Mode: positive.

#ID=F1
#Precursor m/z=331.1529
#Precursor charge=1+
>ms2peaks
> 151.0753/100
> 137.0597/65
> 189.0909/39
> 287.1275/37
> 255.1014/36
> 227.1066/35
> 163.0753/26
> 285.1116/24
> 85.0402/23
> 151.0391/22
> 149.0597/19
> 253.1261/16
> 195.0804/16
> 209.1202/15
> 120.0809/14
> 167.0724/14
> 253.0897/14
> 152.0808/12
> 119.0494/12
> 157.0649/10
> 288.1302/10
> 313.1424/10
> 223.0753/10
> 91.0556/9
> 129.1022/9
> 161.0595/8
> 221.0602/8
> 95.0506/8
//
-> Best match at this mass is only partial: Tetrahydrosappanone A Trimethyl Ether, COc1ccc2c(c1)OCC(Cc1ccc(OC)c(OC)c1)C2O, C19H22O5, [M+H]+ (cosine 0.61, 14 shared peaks). Mass differences fit H2O to 313.1424, C2H6O to 285.1116. Small ions: 120.0809 C8H10N+, 85.0402 C3H5N2O+. tR 2.5 min.

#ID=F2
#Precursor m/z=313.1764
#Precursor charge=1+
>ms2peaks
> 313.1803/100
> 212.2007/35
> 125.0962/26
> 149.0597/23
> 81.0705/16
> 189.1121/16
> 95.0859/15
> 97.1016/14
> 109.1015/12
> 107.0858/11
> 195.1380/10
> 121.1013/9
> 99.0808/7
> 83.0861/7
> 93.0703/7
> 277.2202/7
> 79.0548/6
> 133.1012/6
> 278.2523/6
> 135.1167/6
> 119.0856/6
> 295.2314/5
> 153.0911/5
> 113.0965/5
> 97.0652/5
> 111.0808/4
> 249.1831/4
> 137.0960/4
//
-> Small ions: 135.1167 C10H15+, 133.1012 C10H13+, 125.0962 C8H13O+, 121.1013 C9H13+, 119.0856 C9H11+, 113.0965 C7H13O+, 111.0808 C7H11O+, 109.1015 C8H13+, 107.0858 C8H11+, 99.0808 C6H11O+, 97.1016 C7H13+, 97.0652 C6H9O+, 95.0859 C7H11+, 93.0703 C7H9+, 83.0861 C6H11+, 81.0705 C6H9+, 79.0548 C6H7+. tR 4.4 min.

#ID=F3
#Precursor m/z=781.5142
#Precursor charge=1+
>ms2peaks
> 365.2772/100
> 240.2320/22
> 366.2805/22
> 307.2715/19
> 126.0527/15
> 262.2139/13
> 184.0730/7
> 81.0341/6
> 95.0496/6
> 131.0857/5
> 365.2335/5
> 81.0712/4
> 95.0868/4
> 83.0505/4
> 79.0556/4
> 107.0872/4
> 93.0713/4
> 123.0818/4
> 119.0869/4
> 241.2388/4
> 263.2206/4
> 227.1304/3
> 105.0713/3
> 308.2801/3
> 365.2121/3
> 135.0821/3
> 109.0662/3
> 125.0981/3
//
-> Small ions: 95.0496 C6H7O+, 81.0341 C5H5O+. tR 4.4 min.

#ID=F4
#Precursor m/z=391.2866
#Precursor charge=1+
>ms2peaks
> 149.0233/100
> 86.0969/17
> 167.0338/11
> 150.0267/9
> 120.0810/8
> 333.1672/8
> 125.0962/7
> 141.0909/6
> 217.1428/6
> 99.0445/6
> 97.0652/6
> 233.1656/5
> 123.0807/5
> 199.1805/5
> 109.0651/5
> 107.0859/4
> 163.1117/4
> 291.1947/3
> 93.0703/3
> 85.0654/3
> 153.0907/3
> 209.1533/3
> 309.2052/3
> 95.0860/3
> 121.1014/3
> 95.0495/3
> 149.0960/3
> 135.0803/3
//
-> Small ions: 125.0962 C8H13O+, 123.0807 C8H11O+, 120.0810 C8H10N+, 99.0445 C5H7O2+, 97.0652 C6H9O+, 86.0969 C5H12N+. tR 2.9 min.

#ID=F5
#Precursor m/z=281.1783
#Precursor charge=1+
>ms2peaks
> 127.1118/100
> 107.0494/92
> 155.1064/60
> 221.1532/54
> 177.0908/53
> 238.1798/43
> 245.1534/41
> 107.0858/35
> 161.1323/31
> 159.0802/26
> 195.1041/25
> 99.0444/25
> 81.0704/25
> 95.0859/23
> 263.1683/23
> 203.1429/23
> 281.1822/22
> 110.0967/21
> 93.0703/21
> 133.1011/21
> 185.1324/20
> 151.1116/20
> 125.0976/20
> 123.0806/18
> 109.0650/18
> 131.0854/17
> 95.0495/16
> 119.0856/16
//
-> Mass differences fit H2O to 263.1683. Small ions: 161.1323 C12H17+, 133.1011 C10H13+, 131.0854 C10H11+, 119.0856 C9H11+, 110.0967 C7H12N+, 107.0858 C8H11+, 95.0859 C7H11+, 93.0703 C7H9+, 81.0704 C6H9+. tR 3.4 min.

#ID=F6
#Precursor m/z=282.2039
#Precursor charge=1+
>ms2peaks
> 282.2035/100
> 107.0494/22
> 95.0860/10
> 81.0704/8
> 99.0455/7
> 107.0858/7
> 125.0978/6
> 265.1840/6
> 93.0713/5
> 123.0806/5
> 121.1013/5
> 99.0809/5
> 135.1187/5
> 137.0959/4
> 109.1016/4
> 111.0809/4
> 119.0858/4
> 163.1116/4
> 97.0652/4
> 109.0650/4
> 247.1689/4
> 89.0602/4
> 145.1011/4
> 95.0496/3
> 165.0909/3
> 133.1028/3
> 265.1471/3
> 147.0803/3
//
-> [M+Na]+ of C14H29NO3, probably N,N-bis(2-hydroxyethyl)decanamide, CCCCCCCCCC(=O)N(CCO)CCO. Another ion of the same compound would help confirm this. tR 4.2 min.
Peaks: 282.2035 precursor | 163.1116 C11H15O+ | 145.1011 C11H13+ | 137.0959 C9H13O+ | 123.0806 C8H11O+ | 121.1013 C9H13+ | 119.0858 C9H11+ | 111.0809 C7H11O+ | 109.1016 C8H13+ | 109.0650 C7H9O+ | 107.0858 C8H11+ | 107.0494 C7H7O+ | 99.0809 C6H11O+ | 97.0652 C6H9O+ | 95.0860 C7H11+ | 95.0496 C6H7O+ | 81.0704 C6H9+

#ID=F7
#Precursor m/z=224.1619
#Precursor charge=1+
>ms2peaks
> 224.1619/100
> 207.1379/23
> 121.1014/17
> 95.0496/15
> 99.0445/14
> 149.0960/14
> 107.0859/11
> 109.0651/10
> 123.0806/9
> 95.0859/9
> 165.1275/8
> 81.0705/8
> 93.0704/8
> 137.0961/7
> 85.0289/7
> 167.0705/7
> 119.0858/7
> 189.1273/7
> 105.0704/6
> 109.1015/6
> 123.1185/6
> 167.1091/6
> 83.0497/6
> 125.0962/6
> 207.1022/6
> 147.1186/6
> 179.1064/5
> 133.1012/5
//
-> Ion formula C11H23NNaO2+; adduct and structure open. Likely class: Fatty Acyls. Another ion of the same compound would help confirm this. tR 3.5 min.
Peaks: 224.1619 precursor | 165.1275 C11H17O+ loss of H6NNaO | 137.0961 C9H13O+ loss of C2H10NNaO | 133.1012 C10H13+ loss of CH10NNaO2 | 125.0962 C8H13O+ loss of C3H10NNaO | 123.0806 C8H11O+ | 121.1014 C9H13+ | 119.0858 C9H11+ | 109.1015 C8H13+ | 109.0651 C7H9O+ | 107.0859 C8H11+ | 105.0704 C8H9+ | 99.0445 C5H7O2+ | 95.0859 C7H11+ | 95.0496 C6H7O+ | 93.0704 C7H9+ | 85.0289 C4H5O2+ | 83.0497 C5H7O+ | 81.0705 C6H9+

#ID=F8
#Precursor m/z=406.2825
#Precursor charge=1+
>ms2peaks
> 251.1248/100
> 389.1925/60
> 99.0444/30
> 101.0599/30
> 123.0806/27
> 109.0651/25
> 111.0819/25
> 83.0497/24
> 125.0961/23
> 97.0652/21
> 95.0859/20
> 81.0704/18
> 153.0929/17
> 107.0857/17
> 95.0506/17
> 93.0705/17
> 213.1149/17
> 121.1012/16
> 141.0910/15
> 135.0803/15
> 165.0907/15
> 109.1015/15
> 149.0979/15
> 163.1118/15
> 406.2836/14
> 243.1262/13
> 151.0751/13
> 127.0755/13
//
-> Small ions: 163.1118 C11H15O+, 127.0755 C7H11O2+, 123.0806 C8H11O+, 121.1012 C9H13+, 109.1015 C8H13+, 109.0651 C7H9O+, 107.0857 C8H11+, 101.0599 C5H9O2+, 99.0444 C5H7O2+, 97.0652 C6H9O+, 95.0859 C7H11+, 93.0705 C7H9+, 83.0497 C5H7O+, 81.0704 C6H9+. tR 3.3 min.

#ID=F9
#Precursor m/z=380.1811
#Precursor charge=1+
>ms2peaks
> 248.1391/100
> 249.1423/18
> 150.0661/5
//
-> [M+H]+ of C18H25N3O6, probably CCCCCC(=O)Cc1cnc2ccn(C3OC(CO)C(O)C3O)c(=O)n12. Likely class: Pyrimidine nucleosides. tR 2.8 min.
Candidates for C18H25N3O6 [M+H]+, with the chance of each: CCCCCC(=O)Cc1cnc2ccn(C3OC(CO)C(O)C3O)c(=O)n12: 0.76 | other: 0.24
Peaks: 248.1391 C13H18N3O2+ | 150.0661 C7H8N3O+

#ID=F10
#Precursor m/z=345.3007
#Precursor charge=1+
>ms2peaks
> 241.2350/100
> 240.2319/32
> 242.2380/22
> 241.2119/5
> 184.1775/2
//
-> Tentative composition C19H39N2O3+. What was isolated is the M+2 isotope of that ion. tR 4.3 min.

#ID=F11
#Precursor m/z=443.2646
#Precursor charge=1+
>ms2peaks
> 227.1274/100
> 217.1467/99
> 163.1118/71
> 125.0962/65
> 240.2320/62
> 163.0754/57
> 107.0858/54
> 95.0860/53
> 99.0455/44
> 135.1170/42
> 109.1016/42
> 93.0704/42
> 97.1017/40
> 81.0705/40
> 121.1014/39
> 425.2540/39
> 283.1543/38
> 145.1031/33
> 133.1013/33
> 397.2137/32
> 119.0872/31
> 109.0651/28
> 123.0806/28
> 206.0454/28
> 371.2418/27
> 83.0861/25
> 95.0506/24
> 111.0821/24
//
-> Ion C23H39O8+, likely [M+H]+ of C23H38O8; structure open. tR 4.3 min.
Peaks: 425.2540 C23H37O7+ loss of H2O | 371.2418 C20H35O6+ loss of C3H4O2 | 283.1543 C15H23O5+ | 227.1274 C12H19O4+ | 163.1118 C11H15O+ | 163.0754 C10H11O2+ | 135.1170 C10H15+ | 133.1013 C10H13+ | 125.0962 C8H13O+ | 123.0806 C8H11O+ | 121.1014 C9H13+ | 109.1016 C8H13+ | 109.0651 C7H9O+ | 107.0858 C8H11+ | 97.1017 C7H13+ | 95.0860 C7H11+ | 93.0704 C7H9+ | 83.0861 C6H11+ | 81.0705 C6H9+

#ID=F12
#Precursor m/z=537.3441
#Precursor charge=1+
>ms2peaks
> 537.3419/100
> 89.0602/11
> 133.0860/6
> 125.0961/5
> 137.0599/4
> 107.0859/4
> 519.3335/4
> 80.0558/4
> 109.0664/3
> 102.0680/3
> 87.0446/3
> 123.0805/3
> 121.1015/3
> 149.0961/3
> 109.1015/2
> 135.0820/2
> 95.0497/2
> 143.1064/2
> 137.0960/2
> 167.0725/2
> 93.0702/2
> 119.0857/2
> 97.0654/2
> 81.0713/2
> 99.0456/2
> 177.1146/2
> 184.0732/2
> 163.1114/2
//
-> Mass differences fit H2O to 519.3335. Small ions: 133.0860 C6H13O3+, 123.0805 C8H11O+, 121.1015 C9H13+, 119.0857 C9H11+, 109.1015 C8H13+, 107.0859 C8H11+, 97.0654 C6H9O+, 95.0497 C6H7O+, 93.0702 C7H9+, 89.0602 C4H9O2+, 87.0446 C4H7O2+. tR 3.8 min.

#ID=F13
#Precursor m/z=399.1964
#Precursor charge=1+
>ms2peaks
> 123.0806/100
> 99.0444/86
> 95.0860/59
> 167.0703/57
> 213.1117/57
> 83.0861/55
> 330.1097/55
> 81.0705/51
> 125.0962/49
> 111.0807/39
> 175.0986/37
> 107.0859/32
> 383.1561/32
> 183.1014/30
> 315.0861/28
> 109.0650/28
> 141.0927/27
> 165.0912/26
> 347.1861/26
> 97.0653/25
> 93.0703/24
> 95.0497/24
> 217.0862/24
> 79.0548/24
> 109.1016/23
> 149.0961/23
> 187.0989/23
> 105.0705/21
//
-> Formula candidates: C15H31N2O10+ (78% of fragment height). Small ions: 125.0962 C8H13O+, 123.0806 C8H11O+, 111.0807 C7H11O+, 109.1016 C8H13+, 109.0650 C7H9O+, 107.0859 C8H11+, 105.0705 C8H9+, 99.0444 C5H7O2+, 97.0653 C6H9O+, 95.0860 C7H11+, 95.0497 C6H7O+, 93.0703 C7H9+, 83.0861 C6H11+, 81.0705 C6H9+, 79.0548 C6H7+. tR 3.5 min.

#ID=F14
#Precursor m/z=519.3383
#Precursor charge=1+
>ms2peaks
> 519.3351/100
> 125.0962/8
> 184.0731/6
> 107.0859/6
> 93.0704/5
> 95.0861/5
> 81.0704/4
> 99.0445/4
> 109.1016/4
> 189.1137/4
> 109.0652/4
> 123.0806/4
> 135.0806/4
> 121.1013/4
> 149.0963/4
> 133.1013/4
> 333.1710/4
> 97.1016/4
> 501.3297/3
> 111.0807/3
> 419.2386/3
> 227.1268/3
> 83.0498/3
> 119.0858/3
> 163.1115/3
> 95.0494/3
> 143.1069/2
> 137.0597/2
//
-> Mass differences fit H2O to 501.3297. Small ions: 149.0963 C10H13O+, 143.1069 C8H15O2+, 135.0806 C9H11O+, 133.1013 C10H13+, 125.0962 C8H13O+, 123.0806 C8H11O+, 121.1013 C9H13+, 119.0858 C9H11+, 111.0807 C7H11O+, 109.1016 C8H13+, 109.0652 C7H9O+, 107.0859 C8H11+, 99.0445 C5H7O2+, 97.1016 C7H13+, 95.0861 C7H11+, 95.0494 C6H7O+, 93.0704 C7H9+, 83.0498 C5H7O+, 81.0704 C6H9+. tR 4.4 min.

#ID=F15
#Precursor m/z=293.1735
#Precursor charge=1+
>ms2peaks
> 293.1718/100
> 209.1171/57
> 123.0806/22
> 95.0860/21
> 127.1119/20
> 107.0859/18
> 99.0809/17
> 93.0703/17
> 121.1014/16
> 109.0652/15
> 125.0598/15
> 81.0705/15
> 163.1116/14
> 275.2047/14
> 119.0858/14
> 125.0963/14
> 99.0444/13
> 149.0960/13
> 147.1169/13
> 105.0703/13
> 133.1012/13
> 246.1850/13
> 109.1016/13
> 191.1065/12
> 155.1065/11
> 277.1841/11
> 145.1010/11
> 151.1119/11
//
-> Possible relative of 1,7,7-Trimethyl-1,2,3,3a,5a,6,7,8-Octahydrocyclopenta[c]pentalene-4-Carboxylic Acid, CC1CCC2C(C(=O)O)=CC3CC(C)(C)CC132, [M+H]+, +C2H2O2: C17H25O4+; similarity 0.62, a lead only. Formula candidates: C17H25O4+ (95% of fragment height). Mass differences fit C6H10O4 to 147.1169. Small ions: 151.1119 C10H15O+, 147.1169 C11H15+, 145.1010 C11H13+, 133.1012 C10H13+, 127.1119 C8H15O+, 125.0963 C8H13O+, 125.0598 C7H9O2+, 123.0806 C8H11O+, 121.1014 C9H13+, 119.0858 C9H11+, 109.1016 C8H13+, 109.0652 C7H9O+, 107.0859 C8H11+, 105.0703 C8H9+, 99.0809 C6H11O+, 99.0444 C5H7O2+, 95.0860 C7H11+, 93.0703 C7H9+, 81.0705 C6H9+. tR 3.5 min.

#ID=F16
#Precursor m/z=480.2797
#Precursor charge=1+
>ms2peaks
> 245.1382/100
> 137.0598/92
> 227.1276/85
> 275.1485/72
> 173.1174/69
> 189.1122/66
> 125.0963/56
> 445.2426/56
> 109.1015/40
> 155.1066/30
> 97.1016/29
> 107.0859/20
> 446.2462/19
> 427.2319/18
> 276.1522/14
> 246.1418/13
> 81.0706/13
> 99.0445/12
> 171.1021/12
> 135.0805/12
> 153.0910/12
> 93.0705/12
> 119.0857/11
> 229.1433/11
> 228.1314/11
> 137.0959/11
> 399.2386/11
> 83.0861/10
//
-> Tentative composition C22H42NO10+. tR 3.7 min.
Peaks: 445.2426 C22H37O9+ loss of H2O + NH3 | 427.2319 C22H35O8+ loss of 2 H2O + NH3 | 399.2386 C21H35O7+ loss of CH7NO3 | 275.1485 C13H23O6+ | 245.1382 C12H21O5+ | 229.1433 C12H21O4+ | 227.1276 C12H19O4+ | 189.1122 C9H17O4+ | 173.1174 C9H17O3+ | 171.1021 C9H15O3+ | 155.1066 C9H15O2+ | 153.0910 C9H13O2+ | 137.0959 C9H13O+ | 137.0598 C8H9O2+ | 135.0805 C9H11O+ | 125.0963 C8H13O+ | 119.0857 C9H11+ | 109.1015 C8H13+ | 107.0859 C8H11+ | 99.0445 C5H7O2+ | 97.1016 C7H13+ | 93.0705 C7H9+ | 83.0861 C6H11+ | 81.0706 C6H9+

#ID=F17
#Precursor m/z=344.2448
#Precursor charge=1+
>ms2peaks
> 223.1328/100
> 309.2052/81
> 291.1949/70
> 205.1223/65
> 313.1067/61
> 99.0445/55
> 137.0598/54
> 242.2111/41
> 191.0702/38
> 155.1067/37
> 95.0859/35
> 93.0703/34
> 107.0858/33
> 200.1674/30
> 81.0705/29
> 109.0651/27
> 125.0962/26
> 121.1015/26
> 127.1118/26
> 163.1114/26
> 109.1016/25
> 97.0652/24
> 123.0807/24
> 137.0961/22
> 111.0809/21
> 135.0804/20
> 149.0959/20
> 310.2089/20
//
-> Ion formula C18H34NO5+; adduct and structure open. tR 3.7 min.
Peaks: 309.2052 C18H29O4+ loss of H2O + NH3 | 291.1949 C18H27O3+ loss of 2 H2O + NH3 | 242.2111 C14H28NO2+ | 163.1114 C11H15O+ | 155.1067 C9H15O2+ | 149.0959 C10H13O+ | 137.0961 C9H13O+ | 137.0598 C8H9O2+ | 135.0804 C9H11O+ | 127.1118 C8H15O+ | 125.0962 C8H13O+ | 123.0807 C8H11O+ | 121.1015 C9H13+ | 111.0809 C7H11O+ | 109.1016 C8H13+ | 109.0651 C7H9O+ | 107.0858 C8H11+ | 99.0445 C5H7O2+ | 97.0652 C6H9O+ | 95.0859 C7H11+ | 93.0703 C7H9+ | 81.0705 C6H9+

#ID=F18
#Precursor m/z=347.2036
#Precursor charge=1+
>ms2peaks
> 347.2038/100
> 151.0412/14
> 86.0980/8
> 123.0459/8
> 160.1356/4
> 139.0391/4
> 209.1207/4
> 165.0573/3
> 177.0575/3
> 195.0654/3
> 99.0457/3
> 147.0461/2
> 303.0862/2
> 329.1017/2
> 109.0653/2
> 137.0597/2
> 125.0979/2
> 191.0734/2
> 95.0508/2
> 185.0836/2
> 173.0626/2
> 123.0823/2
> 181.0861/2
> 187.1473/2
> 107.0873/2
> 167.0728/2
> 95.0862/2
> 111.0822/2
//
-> Small ions: 139.0391 C7H7O3+, 109.0653 C7H9O+, 95.0862 C7H11+. tR 2.4 min.

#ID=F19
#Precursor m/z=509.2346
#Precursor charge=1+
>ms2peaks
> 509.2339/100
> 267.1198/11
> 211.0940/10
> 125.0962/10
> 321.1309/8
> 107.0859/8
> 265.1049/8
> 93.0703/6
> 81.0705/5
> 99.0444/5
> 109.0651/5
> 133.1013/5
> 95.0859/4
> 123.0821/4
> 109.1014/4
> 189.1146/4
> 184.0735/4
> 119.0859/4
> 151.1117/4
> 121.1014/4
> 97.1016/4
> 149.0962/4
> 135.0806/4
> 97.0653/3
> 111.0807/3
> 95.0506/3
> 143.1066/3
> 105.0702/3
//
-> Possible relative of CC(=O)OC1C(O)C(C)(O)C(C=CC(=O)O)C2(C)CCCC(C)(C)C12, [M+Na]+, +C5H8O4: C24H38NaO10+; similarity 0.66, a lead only. Small ions: 149.0962 C10H13O+, 135.0806 C9H11O+, 133.1013 C10H13+, 125.0962 C8H13O+, 121.1014 C9H13+, 119.0859 C9H11+, 111.0807 C7H11O+, 109.1014 C8H13+, 109.0651 C7H9O+, 107.0859 C8H11+, 105.0702 C8H9+, 99.0444 C5H7O2+, 97.1016 C7H13+, 97.0653 C6H9O+, 95.0859 C7H11+, 93.0703 C7H9+, 81.0705 C6H9+. tR 4.2 min.

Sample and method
Source: Homo sapiens
MS platform: Q Exactive
Study design: Untargeted LC-MS/MS of human skin swabs collected after people interacted with public drinking fountains, as a course project.
Material: skin swab
Title: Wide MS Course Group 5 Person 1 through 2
